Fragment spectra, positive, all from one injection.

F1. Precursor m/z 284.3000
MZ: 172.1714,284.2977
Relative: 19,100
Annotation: Ion formula probably C18H38NO+. Estimated probability 0.79. RT = 26.9 min.
Fragment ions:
m/z 172.1714 C10H22NO+ (loss of C8H16)
m/z 284.2977 precursor

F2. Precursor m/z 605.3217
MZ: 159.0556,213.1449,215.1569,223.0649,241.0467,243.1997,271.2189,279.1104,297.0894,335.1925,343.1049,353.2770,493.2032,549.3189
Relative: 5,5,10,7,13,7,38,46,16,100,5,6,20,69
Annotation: Likely Bis (2,4-di-tert-butylphenyl) pentaerythritol diphosphite, CC(C)(C)c1ccc(OP2OCC3(CO2)COP(Oc2ccc(C(C)(C)C)cc2C(C)(C)C)OC3)c(C(C)(C)C)c1 (C33H50O6P2, [M+H]+). Class: Benzene and substituted derivatives. A better scan would help confirm this. Estimated probability 0.73. RT = 26.8 min.
Fragment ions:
m/z 223.0649 C8H17O3P2+
m/z 243.1997 C14H27O3+
Ranked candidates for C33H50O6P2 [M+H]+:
Bis (2,4-di-tert-butylphenyl) pentaerythritol diphosphite, CC(C)(C)c1ccc(OP2OCC3(CO2)COP(Oc2ccc(C(C)(C)C)cc2C(C)(C)C)OC3)c(C(C)(C)C)c1, p=0.73
other, p=0.27

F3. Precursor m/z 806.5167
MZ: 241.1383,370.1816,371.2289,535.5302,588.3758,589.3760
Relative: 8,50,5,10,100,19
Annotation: Likely formula C48H69N3O6 ([M+Na]+, ion C48H69N3NaO6+). Class: Benzene and substituted derivatives. A better scan would help confirm this. Estimated probability 0.75. RT = 27.2 min.
Fragment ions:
m/z 241.1383 C15H17N2O+
Ranked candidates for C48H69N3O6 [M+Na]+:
Irganox 3114, CC(C)(C)c1cc(Cn2c(=O)n(Cc3cc(C(C)(C)C)c(O)c(C(C)(C)C)c3)c(=O)n(Cc3cc(C(C)(C)C)c(O)c(C(C)(C)C)c3)c2=O)cc(C(C)(C)C)c1O, p=0.30
other, p=0.70

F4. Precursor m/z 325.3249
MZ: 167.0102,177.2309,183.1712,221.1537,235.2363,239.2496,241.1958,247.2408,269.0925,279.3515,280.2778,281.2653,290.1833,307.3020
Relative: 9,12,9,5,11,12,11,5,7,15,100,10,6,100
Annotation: Ion formula probably C20H41N2O+. Another ion of the same compound would help confirm this. Some main peaks are unassigned, so the spectrum may be mixed. RT = 26.9 min

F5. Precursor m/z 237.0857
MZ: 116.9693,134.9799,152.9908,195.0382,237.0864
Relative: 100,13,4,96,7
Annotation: Reads as calcium adduct ion (CaC8H21O3S+). Estimated probability 0.93. RT = 26.6 min

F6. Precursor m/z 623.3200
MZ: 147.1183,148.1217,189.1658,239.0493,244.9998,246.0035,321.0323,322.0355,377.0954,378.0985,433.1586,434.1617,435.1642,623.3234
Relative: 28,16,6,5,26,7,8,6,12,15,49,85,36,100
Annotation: Ion formula probably C33H51O7P2+. The selected precursor is its M+2 isotope peak. RT = 26.6 min

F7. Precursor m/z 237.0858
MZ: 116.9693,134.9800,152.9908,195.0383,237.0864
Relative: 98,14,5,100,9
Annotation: Reads as calcium adduct ion (CaC8H21O3S+). Estimated probability 0.93. RT = 27.8 min

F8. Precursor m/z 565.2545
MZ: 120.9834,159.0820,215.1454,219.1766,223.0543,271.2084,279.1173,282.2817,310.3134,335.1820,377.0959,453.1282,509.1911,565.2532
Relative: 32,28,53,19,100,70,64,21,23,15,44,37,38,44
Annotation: Ion formula probably C29H43O7P2+. Estimated probability 0.55. RT = 26.7 min.
Fragment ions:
m/z 159.0820 C11H11O+
m/z 215.1454 C15H19O+
m/z 219.1766 C15H23O+
m/z 271.2084 C19H27O+
m/z 377.0959 C15H23O7P2+ (loss of C14H20)
m/z 453.1282 C21H27O7P2+ (loss of C8H16)
m/z 509.1911 C25H35O7P2+ (loss of C4H8)
m/z 565.2532 precursor

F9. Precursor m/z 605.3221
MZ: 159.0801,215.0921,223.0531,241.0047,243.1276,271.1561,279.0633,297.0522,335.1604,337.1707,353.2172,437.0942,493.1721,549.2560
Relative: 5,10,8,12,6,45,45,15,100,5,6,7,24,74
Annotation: Likely Bis (2,4-di-tert-butylphenyl) pentaerythritol diphosphite, CC(C)(C)c1ccc(OP2OCC3(CO2)COP(Oc2ccc(C(C)(C)C)cc2C(C)(C)C)OC3)c(C(C)(C)C)c1 (C33H50O6P2, [M+H]+). Class: Benzene and substituted derivatives. A better scan would help confirm this. Estimated probability 0.73. RT = 27.8 min.
Fragment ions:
m/z 241.0047 C6H11O6P2+
m/z 549.2560 C29H43O6P2+ (loss of C4H8)
Ranked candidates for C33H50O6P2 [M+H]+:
Bis (2,4-di-tert-butylphenyl) pentaerythritol diphosphite, CC(C)(C)c1ccc(OP2OCC3(CO2)COP(Oc2ccc(C(C)(C)C)cc2C(C)(C)C)OC3)c(C(C)(C)C)c1, p=0.73
other, p=0.27

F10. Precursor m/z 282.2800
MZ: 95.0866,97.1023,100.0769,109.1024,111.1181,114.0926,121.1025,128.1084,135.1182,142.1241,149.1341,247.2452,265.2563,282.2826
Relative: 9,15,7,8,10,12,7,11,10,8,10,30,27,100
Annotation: Tentatively the lipid FA 18:1 amide (C18H35NO, [M+H]+). Estimated probability 0.53. RT = 26.9 min.
Fragment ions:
m/z 95.0866 C7H11+ (loss of C11H25NO)
m/z 97.1023 C7H13+ (loss of C11H23NO)
m/z 100.0769 C5H10NO+ (loss of C13H26)
m/z 109.1024 C8H13+ (loss of C10H23NO)
m/z 111.1181 C8H15+ (loss of C10H21NO)
m/z 114.0926 C6H12NO+ (loss of C12H24)
m/z 121.1025 C9H13+ (loss of C9H23NO)
m/z 128.1084 C7H14NO+ (loss of C11H22)
m/z 135.1182 C10H15+ (loss of C8H21NO)
m/z 142.1241 C8H16NO+ (loss of C10H20)
m/z 149.1341 C11H17+ (loss of C7H19NO)
m/z 247.2452 C18H31+ (loss of H2O + NH3)
m/z 265.2563 C18H33O+ (loss of NH3)
m/z 282.2826 precursor

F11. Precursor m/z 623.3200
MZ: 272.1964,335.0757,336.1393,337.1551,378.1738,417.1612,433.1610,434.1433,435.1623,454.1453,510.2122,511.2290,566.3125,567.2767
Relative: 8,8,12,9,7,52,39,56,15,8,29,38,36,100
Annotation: Ion formula probably C33H51O7P2+. The selected precursor is its M+2 isotope peak. RT = 27.7 min

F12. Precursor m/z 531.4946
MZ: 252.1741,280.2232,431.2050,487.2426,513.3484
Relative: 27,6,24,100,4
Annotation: Ion formula probably C34H63N2O2+. A better scan would help confirm this. Some main peaks are unassigned, so the spectrum may be mixed. RT = 27.1 min

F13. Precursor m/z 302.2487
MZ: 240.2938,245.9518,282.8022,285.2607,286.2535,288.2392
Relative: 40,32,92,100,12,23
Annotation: The ion is C18H33NNaO+. Another ion of the same compound would help confirm this. Some main peaks are unassigned, so the spectrum may be mixed. RT = 27.7 min

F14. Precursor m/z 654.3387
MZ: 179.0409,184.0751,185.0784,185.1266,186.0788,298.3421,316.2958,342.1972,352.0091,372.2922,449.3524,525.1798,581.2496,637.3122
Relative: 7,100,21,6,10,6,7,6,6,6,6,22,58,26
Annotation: Ion formula probably C33H54NO8P2+. Estimated probability 0.62. RT = 27.7 min.
Fragment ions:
m/z 184.0751 C5H15NO4P+
m/z 372.2922 C24H38NO2+
m/z 581.2496 C29H43O8P2+ (loss of C4H11N)
m/z 637.3122 C33H51O8P2+ (loss of NH3)

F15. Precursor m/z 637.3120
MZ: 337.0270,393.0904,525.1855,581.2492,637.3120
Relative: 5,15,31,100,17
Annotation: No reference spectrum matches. Tentative formulas, best first: C29H49O15+ (100% of fragment height). Precursor loses C4H8 to 581.2492. RT = 27.6 min

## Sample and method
Organism: Mus musculus
Instrument: LTQ Orbitrap Velos
Preparation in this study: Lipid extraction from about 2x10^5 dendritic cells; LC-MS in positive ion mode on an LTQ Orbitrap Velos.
Treatment: mock inoculum
Time: 8 h
Method: lipidomics, positive mode, LTQ Orbitrap Velos
Material: dendritic cells
Title: Mouse dendritic cell lipidome response to wild-type West Nile virus (WNV-NY)
Keywords: omics, proteomics, West Nile virus
